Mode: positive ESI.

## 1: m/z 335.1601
mz = 55.0546, I = 2, label = C4H7+; mz = 79.0762, I = 3; mz = 99.1194, I = 2; mz = 135.0554, I = 5, label = C7H7N2O+; mz = 197.1252, I = 3; mz = 216.7915, I = 3; mz = 231.0615, I = 3; mz = 235.1071, I = 36, label = C12H15N2O3+; mz = 239.9252, I = 3; mz = 252.9346, I = 3; mz = 335.1595, I = 100, label = precursor
Result: Likely formula C17H22N2O5 ([M+H]+, ion C17H23N2O5+). This scan alone may not settle the call. RT = 2.4 min

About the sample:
Source: Rattus norvegicus
MS platform: Q Exactive
Method: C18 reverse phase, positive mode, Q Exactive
Setting: site MI
Extract: 50% MeOH
Material: cecum
Study: CMI - SEED - Cecum Metabolomics
Keywords: rat, cecum, SEED, CMI
Accession: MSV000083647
